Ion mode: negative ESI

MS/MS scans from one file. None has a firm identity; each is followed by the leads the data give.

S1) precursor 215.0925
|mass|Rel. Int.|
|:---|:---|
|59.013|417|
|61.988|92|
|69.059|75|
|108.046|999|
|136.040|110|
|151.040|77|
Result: Ion formula probably C10H15O5-. Some main peaks are unassigned, so the spectrum may be mixed.

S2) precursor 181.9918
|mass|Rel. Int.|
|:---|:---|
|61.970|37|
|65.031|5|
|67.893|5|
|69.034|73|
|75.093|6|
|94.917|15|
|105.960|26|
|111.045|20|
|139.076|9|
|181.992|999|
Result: The ion is C7H4NO3S-.

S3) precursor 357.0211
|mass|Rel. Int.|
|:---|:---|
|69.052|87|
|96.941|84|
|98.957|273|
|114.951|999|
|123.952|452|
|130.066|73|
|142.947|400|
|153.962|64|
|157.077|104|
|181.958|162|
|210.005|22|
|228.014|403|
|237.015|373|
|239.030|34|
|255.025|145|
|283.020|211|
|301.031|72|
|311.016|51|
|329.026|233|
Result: Reads as inorganic or metal-containing ion. Estimated probability 0.80.

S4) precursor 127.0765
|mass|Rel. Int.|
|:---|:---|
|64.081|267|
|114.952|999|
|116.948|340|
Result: The ion is C7H11O2-. Some main peaks are unassigned, so the spectrum may be mixed.

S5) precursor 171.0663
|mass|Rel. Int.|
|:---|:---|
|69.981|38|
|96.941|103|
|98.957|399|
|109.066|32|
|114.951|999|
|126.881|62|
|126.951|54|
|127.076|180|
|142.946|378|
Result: Likely formula C8H12O4 ([M-H]-, ion C8H11O4-). Some main peaks are unassigned, so the spectrum may be mixed.

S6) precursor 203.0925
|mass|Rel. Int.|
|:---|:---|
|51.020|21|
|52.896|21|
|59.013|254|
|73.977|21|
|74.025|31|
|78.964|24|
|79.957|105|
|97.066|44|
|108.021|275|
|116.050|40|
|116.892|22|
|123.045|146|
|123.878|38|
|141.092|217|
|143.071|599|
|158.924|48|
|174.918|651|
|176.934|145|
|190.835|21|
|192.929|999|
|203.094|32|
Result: The ion is C9H15O5-. Some main peaks are unassigned, so the spectrum may be mixed.

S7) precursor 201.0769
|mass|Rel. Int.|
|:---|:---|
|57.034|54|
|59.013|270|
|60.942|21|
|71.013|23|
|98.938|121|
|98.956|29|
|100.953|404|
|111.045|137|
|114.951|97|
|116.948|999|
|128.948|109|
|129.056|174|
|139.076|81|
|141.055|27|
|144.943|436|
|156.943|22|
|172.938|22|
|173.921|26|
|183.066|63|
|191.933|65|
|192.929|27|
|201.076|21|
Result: Likely formula C9H14O5 ([M-H]-, ion C9H13O5-). Some main peaks are unassigned, so the spectrum may be mixed.

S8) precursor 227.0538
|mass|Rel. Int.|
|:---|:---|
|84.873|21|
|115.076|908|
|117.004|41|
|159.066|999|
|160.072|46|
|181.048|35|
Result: Unknown.

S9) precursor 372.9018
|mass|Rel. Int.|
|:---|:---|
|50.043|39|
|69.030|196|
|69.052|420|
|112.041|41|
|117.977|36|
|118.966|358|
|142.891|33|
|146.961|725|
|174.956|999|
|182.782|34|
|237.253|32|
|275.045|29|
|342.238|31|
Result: Reads as inorganic or metal-containing ion. Estimated probability 0.80.

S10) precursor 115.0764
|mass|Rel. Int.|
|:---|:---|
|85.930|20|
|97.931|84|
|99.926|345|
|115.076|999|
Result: The ion is C6H11O2-.

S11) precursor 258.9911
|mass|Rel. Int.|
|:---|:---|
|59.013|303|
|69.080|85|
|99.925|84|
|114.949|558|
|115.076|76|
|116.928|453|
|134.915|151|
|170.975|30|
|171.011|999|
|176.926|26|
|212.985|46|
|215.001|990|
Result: Mass differences fit CO2 to 215.001.

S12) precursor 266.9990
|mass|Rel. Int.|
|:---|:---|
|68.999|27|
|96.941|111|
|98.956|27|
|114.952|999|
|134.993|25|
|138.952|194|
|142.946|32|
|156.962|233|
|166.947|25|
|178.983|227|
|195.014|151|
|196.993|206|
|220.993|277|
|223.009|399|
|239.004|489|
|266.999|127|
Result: Mass differences fit CO to 239.004, CO2 to 223.009, CH2O2 to 220.993.

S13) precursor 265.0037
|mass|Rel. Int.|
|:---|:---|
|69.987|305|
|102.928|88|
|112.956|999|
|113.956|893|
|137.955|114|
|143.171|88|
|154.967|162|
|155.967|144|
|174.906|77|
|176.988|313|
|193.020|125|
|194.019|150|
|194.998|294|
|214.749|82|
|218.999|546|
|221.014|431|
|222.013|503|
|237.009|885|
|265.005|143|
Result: Mass differences fit CO to 237.009, CO2 to 221.014, CH2O2 to 218.999.

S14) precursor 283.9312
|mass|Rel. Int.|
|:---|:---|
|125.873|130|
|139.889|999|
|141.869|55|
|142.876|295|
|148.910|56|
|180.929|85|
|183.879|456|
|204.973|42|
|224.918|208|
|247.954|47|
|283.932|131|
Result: Reads as inorganic or metal-containing ion. Estimated probability 0.80.

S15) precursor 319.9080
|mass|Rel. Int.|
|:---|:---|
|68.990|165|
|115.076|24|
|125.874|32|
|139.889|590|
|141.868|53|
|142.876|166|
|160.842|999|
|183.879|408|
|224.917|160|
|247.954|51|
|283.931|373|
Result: Reads as inorganic or metal-containing ion. Estimated probability 0.80.

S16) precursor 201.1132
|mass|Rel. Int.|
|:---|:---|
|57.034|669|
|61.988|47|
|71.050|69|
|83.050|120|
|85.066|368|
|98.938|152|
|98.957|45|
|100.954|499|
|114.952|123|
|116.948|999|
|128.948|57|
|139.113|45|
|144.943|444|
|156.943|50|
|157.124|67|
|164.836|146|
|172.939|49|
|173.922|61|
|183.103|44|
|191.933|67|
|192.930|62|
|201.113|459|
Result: Likely formula C10H18O4 ([M-H]-, ion C10H17O4-). Some main peaks are unassigned, so the spectrum may be mixed.

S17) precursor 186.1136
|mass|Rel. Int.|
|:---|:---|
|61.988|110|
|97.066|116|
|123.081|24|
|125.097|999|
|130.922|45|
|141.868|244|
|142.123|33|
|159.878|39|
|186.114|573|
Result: Candidate ion formulas, none certain: C9H16NO3-, score 0.74. If C9H16NO3-: fragment formulas: 125.097 C8H13O-, 97.066 C6H9O-.

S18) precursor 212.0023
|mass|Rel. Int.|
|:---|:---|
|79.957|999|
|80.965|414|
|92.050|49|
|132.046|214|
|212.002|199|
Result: Tentatively Indoxyl sulfate, O=S(=O)(O)Oc1c[nH]c2ccccc12 (C8H7NO4S, [M-H]-). Estimated probability 0.64.
Peak assignments: 212.002: C8H6NO4S- precursor | 132.046: C8H6NO- (SO3 lost) | 92.050: C6H6N- (C2O4S lost) | 80.965: HO3S- (C8H5NO lost)
Candidates for C8H7NO4S [M-H]-, with the chance of each: 64% Indoxyl sulfate, O=S(=O)(O)Oc1c[nH]c2ccccc12 | 3% O=S(=O)(O)Oc1ccc2[nH]ccc2c1 (in silico) | 33% none of these

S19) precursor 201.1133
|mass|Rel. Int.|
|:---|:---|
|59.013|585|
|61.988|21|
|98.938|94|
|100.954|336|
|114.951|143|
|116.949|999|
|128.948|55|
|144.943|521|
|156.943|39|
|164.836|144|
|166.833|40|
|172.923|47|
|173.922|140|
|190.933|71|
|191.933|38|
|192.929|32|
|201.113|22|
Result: The ion is C10H17O4-. Some main peaks are unassigned, so the spectrum may be mixed.

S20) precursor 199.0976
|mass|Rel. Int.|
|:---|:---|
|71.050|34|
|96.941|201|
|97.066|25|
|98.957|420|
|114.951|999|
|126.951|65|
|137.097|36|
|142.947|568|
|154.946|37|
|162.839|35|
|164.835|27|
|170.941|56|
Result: Ion formula probably C10H15O4-. Some main peaks are unassigned, so the spectrum may be mixed.

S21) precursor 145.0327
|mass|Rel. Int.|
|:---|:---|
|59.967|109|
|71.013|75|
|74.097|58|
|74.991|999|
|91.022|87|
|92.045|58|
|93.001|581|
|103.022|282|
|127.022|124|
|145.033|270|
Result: Ion formula probably C6H9O2S-. Estimated probability 0.58.
Peak assignments: 145.033: C6H9O2S- precursor | 127.022: C6H7OS- (H2O lost) | 103.022: C4H7OS- (C2H2O lost) | 93.001: C2H5O2S- (C4H4 lost) | 91.022: C3H7OS- (C3H2O lost) | 74.991: C2H3OS- (C4H6O lost) | 71.013: C3H3O2- (C3H6S lost)

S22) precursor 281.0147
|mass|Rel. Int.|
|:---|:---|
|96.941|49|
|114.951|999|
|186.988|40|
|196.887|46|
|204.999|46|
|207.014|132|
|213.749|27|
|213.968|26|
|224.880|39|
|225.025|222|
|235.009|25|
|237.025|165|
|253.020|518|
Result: Mass differences fit CO to 253.020, CO2 to 237.025, C2H2O3 to 207.014.
